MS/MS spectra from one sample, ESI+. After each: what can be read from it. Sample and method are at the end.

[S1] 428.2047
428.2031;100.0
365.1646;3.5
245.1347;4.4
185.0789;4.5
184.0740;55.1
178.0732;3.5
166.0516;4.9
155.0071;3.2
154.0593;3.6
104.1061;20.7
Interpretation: Best ion formula, uncertain: C17H35NO9P+. This scan alone may not settle the call. RT 2.4 min.

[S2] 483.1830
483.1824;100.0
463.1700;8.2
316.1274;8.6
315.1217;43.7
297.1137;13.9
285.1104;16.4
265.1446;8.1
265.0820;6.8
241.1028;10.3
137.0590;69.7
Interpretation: [M+Na]+ of C21H32O11; a weak lead is CC(CCc1ccc(O)cc1)OC1OC(COC2OCC(O)(CO)C2O)C(O)C(O)C1O or something close to it. Another ion of the same compound would help confirm this. Estimated probability 0.64. RT 2.4 min.
Peak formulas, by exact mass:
  137.0590: C8H9O2+
  285.1104: C15H18NaO4+ (C6H14O7 lost)
  315.1217: C18H19O5+ (C3H13NaO6 lost)
  483.1824: precursor

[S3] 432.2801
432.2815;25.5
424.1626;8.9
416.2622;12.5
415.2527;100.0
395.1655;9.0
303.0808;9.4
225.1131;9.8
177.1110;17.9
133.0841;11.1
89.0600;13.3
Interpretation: Best ion formula, uncertain: C18H42NO10+. Another ion of the same compound would help confirm this. Estimated probability 0.77. RT 2.4 min.
Peak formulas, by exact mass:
  89.0600: C4H9O2+
  177.1110: C8H17O4+
  415.2527: C18H39O10+ (NH3 lost)
  432.2815: precursor

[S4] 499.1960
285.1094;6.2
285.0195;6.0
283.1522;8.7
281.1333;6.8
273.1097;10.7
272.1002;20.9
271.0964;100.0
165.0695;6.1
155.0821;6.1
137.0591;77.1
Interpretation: Ion C27H31O9+, likely [M+H]+ of C27H30O9; structure open. Estimated probability 0.74. RT 2.4 min.
Peak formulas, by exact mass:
  137.0591: C8H9O2+
  165.0695: C13H9+
  271.0964: C16H15O4+
  283.1522: C15H23O5+
Candidates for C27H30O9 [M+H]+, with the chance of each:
  COc1cc(CCc2cc(OC)c3c(c2)OC(c2cc(OC)c(O)c(OC)c2)C(CO)O3)ccc1O, p=15%
  not listed, p=85%

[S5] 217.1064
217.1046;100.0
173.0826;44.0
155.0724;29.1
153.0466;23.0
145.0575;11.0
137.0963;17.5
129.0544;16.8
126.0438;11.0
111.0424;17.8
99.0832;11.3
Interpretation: Losses from the precursor: C3H9NO2 to 126.0438. Low-mass fragments fit 137.0963 C9H13O+, 129.0544 C6H9O3+. No confident formula. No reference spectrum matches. RT 2.4 min.

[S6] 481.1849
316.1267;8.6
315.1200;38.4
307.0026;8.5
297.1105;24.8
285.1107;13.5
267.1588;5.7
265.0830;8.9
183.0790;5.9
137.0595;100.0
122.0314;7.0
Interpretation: Best ion formula, uncertain: C27H29O8+. This scan alone may not settle the call. Estimated probability 0.84. RT 2.4 min.
Peak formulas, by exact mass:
  137.0595: C8H9O2+
  267.1588: C15H23O4+
  285.1107: C17H17O4+ (C10H12O4 lost)
  297.1105: C18H17O4+ (C9H12O4 lost)

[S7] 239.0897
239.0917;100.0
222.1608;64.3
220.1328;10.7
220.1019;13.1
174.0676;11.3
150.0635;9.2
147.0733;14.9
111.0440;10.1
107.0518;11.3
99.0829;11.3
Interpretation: Low-mass fragments fit 111.0440 C6H7O2+. No confident formula. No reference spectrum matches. RT 2.4 min.

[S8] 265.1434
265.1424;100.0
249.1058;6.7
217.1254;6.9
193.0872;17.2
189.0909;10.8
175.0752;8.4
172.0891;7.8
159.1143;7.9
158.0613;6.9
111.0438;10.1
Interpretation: The ion is C15H21O4+. RT 2.3 min.
